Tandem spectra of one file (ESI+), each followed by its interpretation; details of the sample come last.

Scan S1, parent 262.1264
262.1257 (14), 244.1151 (36), 217.1272 (13), 216.1215 (100, C10H18NO4+ loss of CH2O2), 198.1103 (47), 196.0952 (51), 161.0663 (27), 154.0866 (14, C8H12NO2+), 150.0904 (89, C9H12NO+), 130.0865 (13, C6H12NO2+), 129.1031 (49), 128.9870 (15), 126.0926 (13, C7H12NO+), 114.0920 (21, C6H12NO+), 100.9931 (13), 97.0299 (13, C5H5O2+), 84.0843 (40), 72.0856 (29)
-> Likely formula C11H19NO6 ([M+H]+, ion C11H20NO6+). A better scan would help confirm this. Confidence 0.88. Eluted at 21 s.

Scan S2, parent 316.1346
316.1343 (100, C12H23NNaO7+ (precursor)), 298.1267 (16, C12H21NNaO6+ loss of H2O), 280.1103 (7), 272.1469 (15, C11H23NNaO5+ loss of CO2), 254.1332 (7), 236.1228 (23), 226.1015 (13), 202.0662 (35), 201.0581 (59), 197.0954 (10), 196.0931 (80, C8H15NNaO3+), 167.0289 (8), 154.0829 (27, C6H13NNaO2+), 143.0302 (62, C4H8NaO4+), 129.1031 (14), 113.0202 (26, C3H6NaO3+), 110.0711 (12), 70.0708 (7)
-> Likely formula C12H23NO7 ([M+Na]+, ion C12H23NNaO7+). A better scan would help confirm this. Confidence 0.91. Eluted at 28 s.
Chance of each structure for C12H23NO7 [M+Na]+: 0.12 CC(C)CC(NC(C=O)C(O)C(O)C(O)CO)C(=O)O; 0.09 CCC(C)C(NC(C=O)C(O)C(O)C(O)CO)C(=O)O (in silico); 0.03 CC(C)CC(NC1OC(CO)C(O)C(O)C1O)C(=O)O; 0.76 none of these

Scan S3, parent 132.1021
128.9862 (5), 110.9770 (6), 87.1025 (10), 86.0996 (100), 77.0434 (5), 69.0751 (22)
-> Tentative composition C6H14NO2+. A better scan would help confirm this. Eluted at 24 s.

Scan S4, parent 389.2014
371.1911 (15, C16H27N4O6+ loss of H2O), 244.1355 (11), 243.1312 (50, C6H19N4O6+), 242.1480 (18, C11H20N3O3+), 241.0809 (11), 240.0956 (34), 213.0851 (12), 212.1015 (77, C9H14N3O3+), 197.1271 (45), 195.0749 (37), 167.0802 (38, C8H11N2O2+), 147.0775 (17, C5H11N2O3+), 132.1020 (54, C6H14NO2+), 130.0680 (13), 129.0659 (100, C5H9N2O2+), 102.0569 (54, C4H8NO2+), 86.0991 (28), 84.0479 (60)
-> [M+H]+ of C16H28N4O7; a weak lead is Glu-Gln-Leu, CC(C)CC(NC(=O)C(CCC(N)=O)NC(=O)C(N)CCC(=O)O)C(=O)O or something close to it. Likely class: Carboxylic acids and derivatives. Confidence 0.51. Eluted at 98 s.
Chance of each structure for C16H28N4O7 [M+H]+: 0.12 Glu-Gln-Leu, CC(C)CC(NC(=O)C(CCC(N)=O)NC(=O)C(N)CCC(=O)O)C(=O)O; 0.06 Glu-Gln-Ile, CCC(C)C(NC(=O)C(CCC(N)=O)NC(=O)C(N)CCC(=O)O)C(=O)O; 0.03 Gln-Glu-Leu, CC(C)CC(NC(=O)C(CCC(=O)O)NC(=O)C(N)CCC(N)=O)C(=O)O; 0.79 none of these

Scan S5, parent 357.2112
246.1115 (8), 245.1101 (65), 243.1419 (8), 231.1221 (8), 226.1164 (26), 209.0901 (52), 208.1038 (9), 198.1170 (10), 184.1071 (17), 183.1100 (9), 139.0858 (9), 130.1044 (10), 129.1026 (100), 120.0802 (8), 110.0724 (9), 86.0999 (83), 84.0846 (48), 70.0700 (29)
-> Tentative composition C16H29N4O5+. Some main peaks are unassigned, so the spectrum may be mixed. Eluted at 175 s.

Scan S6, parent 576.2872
287.1582 (4), 279.1318 (4), 269.1476 (13), 251.1360 (8, C8H19N4O5+), 245.1299 (14), 244.1271 (100), 227.1003 (5, C5H15N4O6+), 221.1261 (8, C7H17N4O4+), 174.0747 (5), 147.0766 (16, C5H11N2O3+)
-> Tentative composition C24H42N5O11+. Confidence 0.83. Eluted at 168 s.

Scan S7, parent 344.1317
326.1208 (28, C15H20NO7+ loss of H2O), 308.1097 (53), 280.1158 (100), 260.0892 (52), 214.0842 (14), 194.0785 (15), 184.0587 (14), 182.0804 (18, C9H12NO3+), 178.0852 (13, C10H12NO2+), 165.0536 (66, C9H9O3+), 161.0678 (13), 148.0752 (74, C9H10NO+), 147.0430 (30, C9H7O2+), 138.0548 (14, C7H8NO2+), 136.0757 (45, C8H10NO+), 123.0452 (53, C7H7O2+), 119.0506 (26, C8H7O+), 107.0508 (29, C7H7O+)
-> Likely N-Fructosyl tyrosine, O=C(O)C(Cc1ccc(O)cc1)NCC1(O)OC(CO)C(O)C1O or a close isomer (C15H21NO8, [M+H]+). Likely class: Carboxylic acids and derivatives. Confidence 0.80. Eluted at 24 s.
Chance of each structure for C15H21NO8 [M+H]+: 0.16 N-(1-deoxy-fructopyranos-1-yl)-tyrosine betaine, O=C(O)C(Cc1ccc(O)cc1)NCC1(O)OCC(O)C(O)C1O; 0.16 N-Fructosyl tyrosine, O=C(O)C(Cc1ccc(O)cc1)NCC1(O)OC(CO)C(O)C1O; 0.04 O=C(O)C(Cc1ccc(O)cc1)NCC(=O)C(O)C(O)C(O)CO; 0.64 none of these

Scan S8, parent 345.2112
246.1425 (25, C10H20N3O4+ loss of C5H9NO), 230.1201 (3), 229.1159 (26), 213.1585 (10, C11H21N2O2+), 197.0984 (3), 186.1655 (12), 185.1630 (92, C10H21N2O+), 183.1132 (4, C9H15N2O2+), 134.0649 (5), 133.0608 (96, C4H9N2O3+), 116.0361 (6, C4H6NO3+), 88.0434 (4), 87.1020 (4), 87.0582 (7), 86.1000 (100), 72.0858 (40)
-> Likely formula C15H28N4O5 ([M+H]+, ion C15H29N4O5+). A better scan would help confirm this. Confidence 0.85. Eluted at 44 s.
Chance of each structure for C15H28N4O5 [M+H]+: 0.32 Gln-Val-Val, CC(C)C(NC(=O)C(NC(=O)C(N)CCC(N)=O)C(C)C)C(=O)O; 0.68 none of these

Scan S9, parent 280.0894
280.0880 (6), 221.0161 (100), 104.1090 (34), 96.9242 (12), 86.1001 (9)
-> The ion is C8H20NNaO6P+. A better scan would help confirm this. Some main peaks are unassigned, so the spectrum may be mixed. Eluted at 15 s.

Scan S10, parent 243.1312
184.1170 (30), 167.0909 (22), 153.0702 (14), 148.0745 (13, C9H10NO+ loss of C2H9NO3), 146.0596 (11, C9H8NO+ loss of C2H11NO3), 143.0852 (17), 143.0581 (14), 139.0873 (15, C7H11N2O+), 132.0802 (19, C9H10N+), 128.0606 (14), 125.0701 (19, C6H9N2O+), 121.0844 (17), 120.0821 (100, C8H10N+), 112.0857 (15), 104.0666 (33), 103.0557 (30, C8H7+), 91.0574 (25), 70.0693 (33)
-> Tentative composition C11H19N2O4+. Another ion of the same compound would help confirm this. Confidence 0.61. Eluted at 53 s.

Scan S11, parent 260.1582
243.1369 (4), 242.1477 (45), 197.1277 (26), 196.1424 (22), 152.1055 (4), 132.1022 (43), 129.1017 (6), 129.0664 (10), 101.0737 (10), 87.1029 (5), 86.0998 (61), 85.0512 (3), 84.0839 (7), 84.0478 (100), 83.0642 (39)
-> The ion is C11H22N3O4+. Some main peaks are unassigned, so the spectrum may be mixed. Eluted at 50 s.

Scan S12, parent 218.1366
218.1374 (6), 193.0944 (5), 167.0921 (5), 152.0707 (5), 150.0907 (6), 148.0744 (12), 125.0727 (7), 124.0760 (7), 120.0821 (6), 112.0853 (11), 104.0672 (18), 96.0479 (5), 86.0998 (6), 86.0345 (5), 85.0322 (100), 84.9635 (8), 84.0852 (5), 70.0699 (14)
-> Tentative composition C10H20NO4+. Some main peaks are unassigned, so the spectrum may be mixed. Eluted at 29 s.

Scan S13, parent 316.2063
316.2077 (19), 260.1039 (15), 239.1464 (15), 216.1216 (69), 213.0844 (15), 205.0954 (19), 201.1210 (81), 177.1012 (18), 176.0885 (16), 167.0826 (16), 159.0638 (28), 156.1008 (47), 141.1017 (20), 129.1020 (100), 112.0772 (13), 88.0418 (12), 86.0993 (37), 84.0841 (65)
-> Tentative composition C16H30NO5+. A better scan would help confirm this. Some main peaks are unassigned, so the spectrum may be mixed. Eluted at 164 s.

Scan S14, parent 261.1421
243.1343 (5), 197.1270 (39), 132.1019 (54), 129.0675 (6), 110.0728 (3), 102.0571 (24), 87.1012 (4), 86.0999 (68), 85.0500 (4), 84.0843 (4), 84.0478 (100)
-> The ion is C11H21N2O5+. A better scan would help confirm this. Some main peaks are unassigned, so the spectrum may be mixed. Eluted at 57 s.

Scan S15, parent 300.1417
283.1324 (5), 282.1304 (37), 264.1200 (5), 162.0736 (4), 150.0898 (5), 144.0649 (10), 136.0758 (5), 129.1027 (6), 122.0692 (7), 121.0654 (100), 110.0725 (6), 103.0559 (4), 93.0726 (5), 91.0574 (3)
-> No confident formula. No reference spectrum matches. Eluted at 32 s.

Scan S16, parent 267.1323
253.1671 (6), 221.1466 (5), 211.1401 (14), 183.1460 (11), 170.0377 (5), 166.0847 (20, C9H12NO2+), 156.0757 (11), 131.0500 (6, C9H7O+), 131.0009 (12), 120.0810 (100, C8H10N+), 110.0654 (5), 100.9926 (5), 91.0546 (6, C7H7+), 84.0832 (7), 84.0475 (5), 74.0647 (10)
-> Likely formula C13H18N2O4 ([M+H]+, ion C13H19N2O4+). Likely class: Carboxylic acids and derivatives. Confidence 0.75. Eluted at 90 s.
Chance of each structure for C13H18N2O4 [M+H]+: 0.13 H-Thr-Phe-OH, CC(O)C(N)C(=O)NC(Cc1ccccc1)C(=O)O; 0.87 none of these

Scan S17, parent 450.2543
450.2542 (100, C18H36N5O8+ (precursor)), 414.2331 (16, C18H32N5O6+ loss of 2 H2O), 397.2072 (8, C18H29N4O6+ loss of 2 H2O + NH3), 356.1840 (5, C16H26N3O6+ loss of C2H10N2O2), 355.1845 (28), 338.1764 (7), 337.1720 (33, C12H25N4O7+), 330.2117 (11, C14H28N5O4+), 288.2009 (34, C12H26N5O3+), 271.1738 (15, C12H23N4O3+), 232.1158 (19, C10H18NO5+), 229.1520 (6), 228.1419 (5), 227.1369 (24), 214.1050 (9, C5H16N3O6+), 181.1320 (6), 175.1177 (12, C6H15N4O2+), 112.0861 (9, C5H10N3+)
-> Tentative composition C18H36N5O8+. Confidence 0.68. Eluted at 30 s.

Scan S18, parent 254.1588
254.1582 (10), 196.1139 (9), 195.1111 (100), 194.1268 (6, C10H16N3O+ loss of CH4N2O), 167.1167 (26), 125.0713 (16, C6H9N2O+), 98.0623 (8)
-> [M+H]+ of C11H19N5O2; a weak lead is Verpacamide A, NC(N)=NCCCC1NC(=O)C2CCCN2C1=O or something close to it. Likely class: Carboxylic acids and derivatives. Confidence 0.59. Eluted at 30 s.
Chance of each structure for C11H19N5O2 [M+H]+: 0.59 Verpacamide A, NC(N)=NCCCC1NC(=O)C2CCCN2C1=O; 0.41 none of these

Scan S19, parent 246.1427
212.0900 (8), 187.1038 (8), 166.0856 (58, C9H12NO2+ loss of CH8N2O2), 148.0763 (6, C9H10NO+ loss of CH10N2O3), 146.0645 (9), 141.1025 (100, C7H13N2O+), 138.0877 (6, C3H12N3O3+), 124.0392 (23, C6H6NO2+), 120.0827 (8, C8H10N+), 113.1090 (81, C6H13N2+), 111.0270 (7), 110.0246 (45, C5H4NO2+), 104.0669 (7), 98.0255 (17, C4H4NO2+), 87.0589 (12), 86.0983 (15, C5H12N+), 85.0432 (6), 69.0737 (8)
-> [M+H]+ of C10H19N3O4; a weak lead is Asn-Leu, CC(C)CC(NC(=O)C(N)CC(N)=O)C(=O)O or something close to it. Likely class: Carboxylic acids and derivatives. Confidence 0.64. Eluted at 48 s.
Chance of each structure for C10H19N3O4 [M+H]+: 0.64 Asn-Leu, CC(C)CC(NC(=O)C(N)CC(N)=O)C(=O)O; 0.04 Asparaginyl-Isoleucine, CCC(C)C(NC(=O)C(N)CC(N)=O)C(=O)O; 0.32 none of these

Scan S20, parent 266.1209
249.1132 (10), 248.1103 (100), 230.1000 (39, C10H16NO5+ loss of 2 H2O), 212.0912 (11, C10H14NO4+ loss of 3 H2O), 194.0790 (22), 188.0893 (6), 183.0828 (6), 182.0795 (48), 164.0693 (18, C9H10NO2+), 144.0641 (8, C6H10NO3+), 128.0710 (32, C6H10NO2+), 116.0713 (13, C5H10NO2+), 109.0294 (9, C6H5O2+), 98.0627 (35), 97.0310 (11), 96.0470 (9), 87.0469 (21), 86.0635 (7)
-> Likely formula C10H19NO7 ([M+H]+, ion C10H20NO7+). Likely class: Carboxylic acids and derivatives. Confidence 0.97. Eluted at 18 s.
Chance of each structure for C10H19NO7 [M+H]+: 0.30 1-[(3-carboxypropyl)amino]-1-deoxy-fructofuranose, O=C(O)CCCNCC1(O)OC(CO)C(O)C1O; 0.09 O=C(O)CCCNCC1(O)OCC(O)C(O)C1O; 0.06 O=C(O)CCCNC1C(O)OC(CO)C(O)C1O; 0.04 O=C(O)CCCNCC(=O)C(O)C(O)C(O)CO; 0.03 O=C(O)CCCNCC1OC(O)(CO)C(O)C1O; 0.48 none of these

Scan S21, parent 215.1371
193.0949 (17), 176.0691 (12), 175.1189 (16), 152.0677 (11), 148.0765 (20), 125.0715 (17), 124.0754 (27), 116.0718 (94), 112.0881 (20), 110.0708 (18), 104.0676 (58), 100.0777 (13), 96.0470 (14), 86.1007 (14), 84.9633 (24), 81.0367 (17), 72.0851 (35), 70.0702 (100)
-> The ion is C10H19N2O3+. A better scan would help confirm this. Some main peaks are unassigned, so the spectrum may be mixed. Eluted at 35 s.

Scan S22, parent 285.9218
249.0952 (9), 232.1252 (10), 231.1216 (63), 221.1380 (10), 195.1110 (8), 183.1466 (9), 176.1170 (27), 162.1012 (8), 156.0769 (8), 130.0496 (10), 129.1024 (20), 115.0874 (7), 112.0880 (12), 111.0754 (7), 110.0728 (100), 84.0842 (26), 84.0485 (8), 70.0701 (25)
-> No confident formula. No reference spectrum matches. Eluted at 181 s.

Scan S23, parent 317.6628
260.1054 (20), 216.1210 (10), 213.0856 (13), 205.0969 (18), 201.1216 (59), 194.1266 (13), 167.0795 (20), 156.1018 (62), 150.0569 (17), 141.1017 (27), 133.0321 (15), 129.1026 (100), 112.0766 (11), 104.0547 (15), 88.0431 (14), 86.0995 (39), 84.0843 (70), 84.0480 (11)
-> No confident formula. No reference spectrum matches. Eluted at 161 s.

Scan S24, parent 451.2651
451.2653 (100, C21H35N6O5+ (precursor)), 434.2394 (27, C21H32N5O5+ loss of NH3), 339.1826 (11), 338.1800 (58, C15H24N5O4+), 322.1541 (7), 321.1507 (25), 320.1692 (9, C15H22N5O3+), 295.1624 (7, C15H23N2O4+), 276.1486 (9), 275.1479 (43), 233.1273 (16), 175.1180 (18, C6H15N4O2+), 157.1064 (12), 140.0817 (9, C6H10N3O+), 136.0757 (25, C8H10NO+), 129.1024 (9, C6H13N2O+), 112.0883 (23), 70.0703 (9)
-> [M+H]+ of C21H34N6O5; a weak lead is Arg-Tyr-Ile, CCC(C)C(NC(=O)C(Cc1ccc(O)cc1)NC(=O)C(N)CCCN=C(N)N)C(=O)O or something close to it. Likely class: Polypeptides. Confidence 0.52. Eluted at 174 s.

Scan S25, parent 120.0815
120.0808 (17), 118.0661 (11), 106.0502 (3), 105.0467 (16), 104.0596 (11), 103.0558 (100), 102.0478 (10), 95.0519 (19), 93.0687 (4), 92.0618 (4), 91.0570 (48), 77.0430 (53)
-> The ion is C8H10N+. A better scan would help confirm this. Some main peaks are unassigned, so the spectrum may be mixed. Eluted at 39 s.

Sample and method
Source given for the study: food metagenome
Instrument: maXis
This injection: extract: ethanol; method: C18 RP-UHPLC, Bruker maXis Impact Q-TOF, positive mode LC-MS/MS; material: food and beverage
Project: Global Foodomics dataset 3500
Keywords: food
Accession: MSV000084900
